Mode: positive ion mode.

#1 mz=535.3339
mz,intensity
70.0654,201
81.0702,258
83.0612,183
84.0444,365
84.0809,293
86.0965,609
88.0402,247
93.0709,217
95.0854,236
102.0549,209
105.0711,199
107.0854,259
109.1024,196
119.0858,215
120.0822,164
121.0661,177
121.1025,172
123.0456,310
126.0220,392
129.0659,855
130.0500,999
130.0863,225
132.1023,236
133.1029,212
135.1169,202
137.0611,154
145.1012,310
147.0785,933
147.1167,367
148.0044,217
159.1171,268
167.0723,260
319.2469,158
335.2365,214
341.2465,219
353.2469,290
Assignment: Low-mass fragments fit 159.1171 C12H15+, 147.1167 C11H15+, 145.1012 C11H13+, 135.1169 C10H15+, 130.0500 C5H8NO3+, 119.0858 C9H11+, 107.0854 C8H11+, 102.0549 C4H8NO2+, 95.0854 C7H11+, 93.0709 C7H9+, 88.0402 C3H6NO2+, 86.0965 C5H12N+, 84.0809 C5H10N+, 84.0444 C4H6NO+, 83.0612 C4H7N2+, 81.0702 C6H9+, 70.0654 C4H8N+. No confident formula. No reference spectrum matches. Eluted at 210 s.

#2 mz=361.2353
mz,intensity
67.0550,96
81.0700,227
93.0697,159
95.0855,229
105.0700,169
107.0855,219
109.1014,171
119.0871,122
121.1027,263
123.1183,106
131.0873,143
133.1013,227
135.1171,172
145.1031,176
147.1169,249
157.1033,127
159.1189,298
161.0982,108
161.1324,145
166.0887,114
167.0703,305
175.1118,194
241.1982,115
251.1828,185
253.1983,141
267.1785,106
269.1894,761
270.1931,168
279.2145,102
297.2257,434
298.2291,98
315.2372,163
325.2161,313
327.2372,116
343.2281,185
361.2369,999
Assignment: Ion C22H33O4+, likely [M+H]+ of C22H32O4; structure open. Likely class: Steroids and steroid derivatives. Eluted at 225 s.
Assigned peaks: 67.0550 C5H7+; 81.0700 C6H9+; 93.0697 C7H9+; 95.0855 C7H11+; 105.0700 C8H9+; 107.0855 C8H11+; 109.1014 C8H13+; 133.1013 C10H13+; 135.1171 C10H15+; 147.1169 C11H15+; 161.1324 C12H17+; 167.0703 C9H11O3+; 175.1118 C12H15O+; 269.1894 C19H25O+ (loss of C3H8O3); 325.2161 C22H29O2+ (loss of 2 H2O); 343.2281 C22H31O3+ (loss of H2O); 361.2369 precursor
Possible structures for C22H32O4 [M+H]+ (probability): CC(C(=O)O)C1CCC2C3CCC4CC5CCC4(C)C3(O5)C(=O)CC12C 0.09; CC(C(=O)O)C1CCC2C3CCC4CC(=O)CCC4(C)C3C(=O)CC12C 0.04; CC(C(=O)O)C1CCC2C3CC(=O)C4CC(=O)CCC4(C)C3CCC12C (in silico) 0.03; none of these 0.84

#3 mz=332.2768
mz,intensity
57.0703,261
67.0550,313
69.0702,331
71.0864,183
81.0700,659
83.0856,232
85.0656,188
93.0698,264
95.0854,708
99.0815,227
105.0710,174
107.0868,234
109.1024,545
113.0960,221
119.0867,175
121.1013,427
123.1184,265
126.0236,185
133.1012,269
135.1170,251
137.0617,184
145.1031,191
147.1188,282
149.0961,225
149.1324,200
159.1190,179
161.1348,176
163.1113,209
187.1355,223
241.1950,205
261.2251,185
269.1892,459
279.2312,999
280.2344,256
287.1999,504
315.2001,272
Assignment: Ion C18H38NO4+, likely [M+NH4]+ of C18H34O4; structure open. This scan alone may not settle the call. Eluted at 274 s.
Assigned peaks: 57.0703 C4H9+; 67.0550 C5H7+; 69.0702 C5H9+; 71.0864 C5H11+; 81.0700 C6H9+; 83.0856 C6H11+; 85.0656 C5H9O+; 93.0698 C7H9+; 95.0854 C7H11+; 99.0815 C6H11O+; 105.0710 C8H9+; 113.0960 C7H13O+; 121.1013 C9H13+; 133.1012 C10H13+; 135.1170 C10H15+; 149.0961 C10H13O+; 149.1324 C11H17+; 163.1113 C11H15O+; 279.2312 C18H31O2+ (loss of 2 H2O + NH3)

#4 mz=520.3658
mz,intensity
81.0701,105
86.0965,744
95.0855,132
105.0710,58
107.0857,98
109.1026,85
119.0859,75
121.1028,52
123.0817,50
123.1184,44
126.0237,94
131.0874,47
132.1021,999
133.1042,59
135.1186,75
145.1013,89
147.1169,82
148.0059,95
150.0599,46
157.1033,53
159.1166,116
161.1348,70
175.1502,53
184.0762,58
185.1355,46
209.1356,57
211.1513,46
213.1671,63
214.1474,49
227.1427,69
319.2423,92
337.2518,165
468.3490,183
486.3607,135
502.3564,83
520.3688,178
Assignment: Ion formula probably C30H50NO6+. Eluted at 276 s.
Assigned peaks: 81.0701 C6H9+; 86.0965 C5H12N+; 95.0855 C7H11+; 105.0710 C8H9+; 107.0857 C8H11+; 119.0859 C9H11+; 132.1021 C6H14NO2+; 145.1013 C11H13+; 147.1169 C11H15+; 159.1166 C12H15+; 184.0762 C12H10NO+; 227.1427 C16H19O+; 520.3688 precursor

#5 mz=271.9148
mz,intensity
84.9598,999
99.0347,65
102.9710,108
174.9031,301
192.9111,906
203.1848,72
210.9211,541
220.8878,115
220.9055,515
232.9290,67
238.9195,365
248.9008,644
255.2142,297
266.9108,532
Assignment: Likely inorganic or metal-containing ion. Eluted at 499 s.

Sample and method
Source: Mus musculus
Acquired on: Q-Exactive
Preparation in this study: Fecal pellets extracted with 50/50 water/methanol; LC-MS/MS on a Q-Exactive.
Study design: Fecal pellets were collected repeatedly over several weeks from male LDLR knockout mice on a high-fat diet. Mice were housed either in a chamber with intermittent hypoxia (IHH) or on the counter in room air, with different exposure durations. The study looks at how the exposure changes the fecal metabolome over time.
Sample metadata: time: collection 7; dose: 8 weeks; setting: On counter; material: feces; genotype: LDLR knockout; extract: 50/50 water/methanol; medium: high-fat diet; cage: 3; latitude and longitude as deposited: 32.84 N, 117.26 W; treatment: room air control
Study: Mouse Fecal Metabolites
Accession: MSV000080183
